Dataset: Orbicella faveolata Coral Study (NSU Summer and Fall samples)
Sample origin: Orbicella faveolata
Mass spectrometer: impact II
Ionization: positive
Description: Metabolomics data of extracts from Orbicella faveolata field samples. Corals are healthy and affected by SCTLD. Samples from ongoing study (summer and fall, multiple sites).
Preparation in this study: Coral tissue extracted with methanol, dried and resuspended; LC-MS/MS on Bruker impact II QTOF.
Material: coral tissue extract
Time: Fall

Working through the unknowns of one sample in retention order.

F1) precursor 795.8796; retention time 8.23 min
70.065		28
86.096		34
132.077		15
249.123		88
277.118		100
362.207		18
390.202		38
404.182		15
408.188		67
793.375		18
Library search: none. No formula scored well. Small ions: 86.096 C5H12N+, 70.065 C4H8N+.

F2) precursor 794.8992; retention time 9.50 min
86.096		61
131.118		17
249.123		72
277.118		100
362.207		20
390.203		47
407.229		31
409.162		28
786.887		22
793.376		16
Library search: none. No formula scored well. Small ions: 131.118 C6H15N2O+, 86.096 C5H12N+.

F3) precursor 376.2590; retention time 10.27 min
125.071		5 <C6H9N2O+>
209.128		24 <C11H17N2O2+>
218.128		13 <C12H16N3O+>
275.175		13 <C16H23N2O2+>
292.202		24 <C16H26N3O2+ loss of C5H8O>
302.186		22 <C17H24N3O2+ loss of C4H10O>
376.259		100 <C21H34N3O3+ (precursor)>
[M+H]+ of C21H33N3O3; best candidate, uncertain: CC(C)(C)C(=O)Nc1cc(NC(=O)C(C)(C)C)cc(NC(=O)C(C)(C)C)c1. Likely class: Benzene and substituted derivatives. (p = 0.68).
Chance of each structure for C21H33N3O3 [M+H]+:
- CC(C)(C)C(=O)Nc1cc(NC(=O)C(C)(C)C)cc(NC(=O)C(C)(C)C)c1 (0.68)
- other (0.32)

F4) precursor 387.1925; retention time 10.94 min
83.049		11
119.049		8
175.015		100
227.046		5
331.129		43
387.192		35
Ion formula probably C21H27N2O5+. A better scan would help confirm this.

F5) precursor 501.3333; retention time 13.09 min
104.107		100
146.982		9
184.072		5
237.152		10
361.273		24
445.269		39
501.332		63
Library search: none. No formula scored well. Neutral losses: C4H8 to 445.269. Small ions: 104.107 C5H14NO+.

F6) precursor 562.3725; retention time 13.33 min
86.096		5 <C5H12N+>
104.107		100 <C5H14NO+>
105.110		6
132.102		26 <C6H14NO2+>
562.373		45 <C32H52NO7+ (precursor)>
[M+H]+ of C32H51NO7; a weak lead is LDGCC 22:6, CCC=CCC=CCC=CCC=CCC=CCC=CCCC(=O)OCC(O)COC(OCC[N+](C)(C)C)C(=O)[O-] or something close to it. (p = 0.66).
Chance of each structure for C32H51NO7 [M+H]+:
- LDGCC 22:6, CCC=CCC=CCC=CCC=CCC=CCC=CCCC(=O)OCC(O)COC(OCC[N+](C)(C)C)C(=O)[O-] (0.66)
- CCC=CCC=CCC=CCC=CCC=CCC=CCCC(=O)OC(CO)COC(OCC[N+](C)(C)C)C(=O)[O-] (in silico) (0.03)
- other (0.31)

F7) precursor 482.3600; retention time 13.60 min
86.096		25 <C5H12N+>
104.107		100 <C5H14NO+>
124.999		24 <C2H6O4P+>
184.073		47
339.288		12 <C21H39O3+>
341.304		7 <C21H41O3+>
482.359		48 <C24H53NO6P+ (precursor)>
Likely the lipid LPC O-16:0 (C24H52NO6P, [M+H]+). (p = 0.73)

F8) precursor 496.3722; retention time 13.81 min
86.096		23 <C5H12N+>
104.107		100 <C5H14NO+>
125.000		23 <C2H6O4P+>
184.073		48
236.149		17
496.373		64 <C25H55NO6P+ (precursor)>
Likely the lipid LPC O-17:0 (C25H54NO6P, [M+H]+). (p = 0.79)

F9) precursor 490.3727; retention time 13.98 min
86.096		4 <C5H12N+>
104.107		100 <C5H14NO+>
105.110		5
132.101		23 <C6H14NO2+>
490.373		51 <C26H52NO7+ (precursor)>
Likely LDGCC 16:0, CCCCCCCCCCCCCCCC(=O)OCC(O)COC(OCC[N+](C)(C)C)C(=O)[O-] or a close isomer (C26H51NO7, [M+H]+). (p = 0.84).
Chance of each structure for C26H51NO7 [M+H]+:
- LDGCC 16:0, CCCCCCCCCCCCCCCC(=O)OCC(O)COC(OCC[N+](C)(C)C)C(=O)[O-] (0.84)
- other (0.16)

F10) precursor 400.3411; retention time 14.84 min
85.028		100 <C4H5O2+>
136.061		69 <C4H10NO4+>
400.341		64 <C23H46NO4+ (precursor)>
The ion is C23H46NO4+. Likely class: Fatty Acyls. (p = 1.00)

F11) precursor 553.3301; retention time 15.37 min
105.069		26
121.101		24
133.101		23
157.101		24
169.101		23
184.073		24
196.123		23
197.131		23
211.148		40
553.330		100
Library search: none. Candidate ion formulas, none certain: C37H45O4+ 0.53. Top candidate: [M+H]+ of C37H44O4. Under C37H45O4+: main product ions: 211.148 C16H19+, 197.131 C15H17+, 169.101 C13H13+, 157.101 C12H13+, 133.101 C10H13+, 121.101 C9H13+, 105.069 C8H9+.

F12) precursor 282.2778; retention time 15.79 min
69.070		12 <C5H9+>
83.085		28 <C6H11+>
95.085		16 <C7H11+>
97.101		19 <C7H13+>
111.079		7 <C7H11O+>
114.091		9 <C6H12NO+>
125.096		4 <C8H13O+>
135.116		9 <C10H15+>
282.278		100 <C18H36NO+ (precursor)>
Likely formula C18H35NO ([M+H]+, ion C18H36NO+). Likely class: Fatty Acyls. (p = 0.71)

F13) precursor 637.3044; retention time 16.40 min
83.049		9 <C5H7O+>
147.116		30 <C11H15+>
239.046		16 <C11H12O4P+>
295.109		5
337.023		94 <C11H15O8P2+>
393.086		67 <C15H23O8P2+>
469.117		11 <C21H27O8P2+>
525.180		22 <C25H35O8P2+>
581.242		28 <C29H43O8P2+ loss of C4H8>
637.303		100 <C33H51O8P2+ (precursor)>
[M+H]+ of C33H50O8P2; best candidate, uncertain: CC(C)(C)c1ccc(OP2(=O)OCC3(CO2)COP(=O)(Oc2ccc(C(C)(C)C)cc2C(C)(C)C)OC3)c(C(C)(C)C)c1. (p = 0.63).
Chance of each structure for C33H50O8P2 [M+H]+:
- CC(C)(C)c1ccc(OP2(=O)OCC3(CO2)COP(=O)(Oc2ccc(C(C)(C)C)cc2C(C)(C)C)OC3)c(C(C)(C)C)c1 (0.63)
- other (0.37)

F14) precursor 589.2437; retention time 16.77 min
455.225		4
483.216		8
485.232		10
511.212		6 <C33H27N4O2+ loss of C2H6O3>
529.223		15 <C33H29N4O3+ loss of C2H4O2>
587.229		33
589.242		100 <C35H33N4O5+ (precursor)>
Ion formula probably C35H33N4O5+. (p = 0.50).
Chance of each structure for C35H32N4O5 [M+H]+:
- C=Cc1c(C)c2cc3nc(c4c5[nH]c(cc6nc(cc1[nH]2)C(C)=C6CC)c(C)c5C(=O)C4C(=O)OC)C(C=CC(=O)O)=C3C (0.43)
- other (0.57)

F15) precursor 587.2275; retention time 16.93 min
119.085		10 <C9H11+>
121.101		18 <C9H13+>
135.116		10 <C10H15+>
147.080		9 <C10H11O+>
455.222		7 <C21H36NaO9+>
483.217		18 <C22H36NaO10+>
511.213		16 <C23H36NaO11+ loss of C2H4O3>
527.208		9 <C23H36NaO12+ loss of C2H4O2>
567.418		14
587.228		100 <C25H40NaO14+ (precursor)>
Ion formula probably C25H40NaO14+. A better scan would help confirm this. (p = 0.70)

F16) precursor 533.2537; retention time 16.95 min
262.252		2
435.254		5 <C29H31N4+ loss of C4H2O3>
471.257		4
500.220		11 <C32H28N4O2+•>
505.261		6 <C32H33N4O2+ loss of CO>
515.245		59 <C33H31N4O2+ loss of H2O>
533.254		100 <C33H33N4O3+ (precursor)>
Likely formula C33H32N4O3 ([M+H]+, ion C33H33N4O3+). Likely class: Tetrapyrroles and derivatives. (p = 0.79)

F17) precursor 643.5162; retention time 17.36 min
81.070		11 <C6H9+>
95.086		16 <C7H11+>
97.101		10 <C7H13+>
119.086		7 <C9H11+>
262.253		74 <C18H32N+>
280.263		34 <C18H34NO+>
500.482		24 <C34H62NO+>
518.492		100 <C34H64NO2+>
625.506		19 <C36H70N2O4P+ loss of H2O>
643.517		24 <C36H72N2O5P+ (precursor)>
Likely formula C36H71N2O5P ([M+H]+, ion C36H72N2O5P+). (p = 0.73).
Chance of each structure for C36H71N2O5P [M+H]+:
- CCCCCCCCCC=CCCC=CC(O)C(COP(=O)(O)CCN)NC(=O)CCCCCCCCCCCCCCC (0.57)
- other (0.43)

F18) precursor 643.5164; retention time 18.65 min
81.070		12 <C6H9+>
83.085		10 <C6H11+>
95.085		17 <C7H11+>
97.101		12 <C7H13+>
262.252		100 <C18H32N+>
280.263		40 <C18H34NO+>
500.482		32 <C34H62NO+>
518.492		90 <C34H64NO2+>
625.503		17 <C36H70N2O4P+ loss of H2O>
643.515		21 <C36H72N2O5P+ (precursor)>
Likely formula C36H71N2O5P ([M+H]+, ion C36H72N2O5P+). (p = 0.73).
Chance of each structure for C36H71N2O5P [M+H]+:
- CCCCCCCCCC=CCCC=CC(O)C(COP(=O)(O)CCN)NC(=O)CCCCCCCCCCCCCCC (0.57)
- other (0.43)

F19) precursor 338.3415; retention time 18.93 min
69.070		7 <C5H9+>
81.070		7 <C6H9+>
83.086		15 <C6H11+>
95.086		8 <C7H11+>
97.101		12 <C7H13+>
100.076		7 <C5H10NO+>
114.091		6 <C6H12NO+>
303.305		8 <C22H39+ loss of H2O + NH3>
321.315		20 <C22H41O+ loss of NH3>
338.341		100 <C22H44NO+ (precursor)>
Likely formula C22H43NO ([M+H]+, ion C22H44NO+). Likely class: Fatty Acyls. (p = 0.95)

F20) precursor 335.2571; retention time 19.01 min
69.070		24 <C5H9+>
83.086		53 <C6H11+>
95.086		33 <C7H11+>
97.101		54 <C7H13+>
111.080		26 <C7H11O+>
121.102		27 <C9H13+>
125.096		19 <C8H13O+>
135.117		28 <C10H15+>
212.201		14
321.314		100
The ion is C21H35O3+. A better scan would help confirm this. (p = 0.98).
Chance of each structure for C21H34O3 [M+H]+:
- 3-[(Z)-hexadec-7-enyl]-4-methylfuran-2,5-dione, CCCCCCCCC=CCCCCCCC1=C(C)C(=O)OC1=O (0.06)
- CCCC(C)CC(C)CC(C)C=C(C)c1oc(=O)c(C)c(O)c1C (0.05)
- other (0.89)

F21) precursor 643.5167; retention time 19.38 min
83.085		9 <C6H11+>
95.086		11 <C7H11+>
97.101		8 <C7H13+>
119.086		7 <C9H11+>
262.253		78 <C18H32N+>
280.263		30 <C18H34NO+>
500.483		32 <C34H62NO+>
518.492		100 <C34H64NO2+>
625.505		16 <C36H70N2O4P+ loss of H2O>
643.514		24 <C36H72N2O5P+ (precursor)>
Likely formula C36H71N2O5P ([M+H]+, ion C36H72N2O5P+). (p = 0.73).
Chance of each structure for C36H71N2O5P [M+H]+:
- CCCCCCCCCC=CCCC=CC(O)C(COP(=O)(O)CCN)NC(=O)CCCCCCCCCCCCCCC (0.57)
- other (0.43)

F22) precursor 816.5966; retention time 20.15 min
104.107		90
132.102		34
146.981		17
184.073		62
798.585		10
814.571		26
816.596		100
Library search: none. No formula scored well. Neutral losses: H2O to 798.585. Small ions: 104.107 C5H14NO+.

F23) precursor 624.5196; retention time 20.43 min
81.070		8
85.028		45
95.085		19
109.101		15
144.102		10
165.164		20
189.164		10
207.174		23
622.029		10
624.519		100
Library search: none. Candidate ion formulas, none certain: C37H70NO6+ 0.70. Under C37H70NO6+: assigned ions: 207.174 C14H23O+, 189.164 C14H21+, 165.164 C12H21+, 109.101 C8H13+, 95.085 C7H11+, 85.028 C4H5O2+, 81.070 C6H9+.

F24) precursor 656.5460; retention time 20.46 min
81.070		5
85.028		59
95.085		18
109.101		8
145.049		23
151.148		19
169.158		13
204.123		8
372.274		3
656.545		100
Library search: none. No formula scored well. Small ions: 151.148 C11H19+, 109.101 C8H13+, 95.085 C7H11+, 85.028 C4H5O2+, 81.070 C6H9+.

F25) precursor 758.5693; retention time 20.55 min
86.096		4 <C5H12N+>
184.073		100
758.567		17 <C42H81NO8P+ (precursor)>
Likely the lipid PC 34:2 (C42H80NO8P, [M+H]+). A better scan would help confirm this. (p = 0.78)

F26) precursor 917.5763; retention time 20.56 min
503.245		10
521.256		8 <C32H33N4O3+>
552.274		15 <C35H38NO5+>
565.245		18 <C33H33N4O5+>
579.262		45 <C34H35N4O5+>
607.256		20 <C35H35N4O6+>
621.272		19 <C36H37N4O6+>
639.283		43 <C36H39N4O7+>
885.551		5 <C55H73N4O6+ loss of CH4O>
917.577		100 <C56H77N4O7+ (precursor)>
Likely formula C56H76N4O7 ([M+H]+, ion C56H77N4O7+). Likely class: Tetrapyrroles and derivatives. A better scan would help confirm this. (p = 0.74).
Chance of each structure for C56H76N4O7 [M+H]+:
- C=Cc1c(C)c2cc3nc(c4c5nc(cc6[nH]c(cc1[nH]2)c(C)c6CC)C(C)=C5C(=O)OC4(OC)C(=O)OC)C(CCC(=O)OCC=C(C)CCCC(C)CCCC(C)CCCC(C)C)C3C (0.29)
- C=Cc1c2[nH]c(c1C)C=C1N=C(C(=C(O)C(=O)OC)C3=NC(=CC4=NC(=C2)C(C)=C4CC)C(C)=C3C(=O)OC)C(CCC(=O)OCC=C(C)CCCC(C)CCCC(C)CCCC(C)C)C1C (0.20)
- other (0.51)

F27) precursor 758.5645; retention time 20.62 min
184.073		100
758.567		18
Likely the lipid PC 34:2 (C42H80NO8P, [M+H]+). A better scan would help confirm this. (p = 0.70)

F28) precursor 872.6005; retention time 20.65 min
86.096		4 <C5H12N+>
104.107		82 <C5H14NO+>
105.110		5
132.102		32 <C6H14NO2+>
178.107		6 <C7H16NO4+>
533.254		6 <C32H37O7+>
544.363		5 <C32H50NO6+>
593.275		11
872.601		100 <C54H82NO8+ (precursor)>
Ion formula probably C54H82NO8+.

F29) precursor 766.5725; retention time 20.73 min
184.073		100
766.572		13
The ion is C44H81NO7P+. Likely class: Glycerophospholipids. A better scan would help confirm this. (p = 0.97)

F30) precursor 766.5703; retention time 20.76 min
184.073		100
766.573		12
Ion formula probably C44H81NO7P+. Likely class: Glycerophospholipids. A better scan would help confirm this. (p = 0.87)
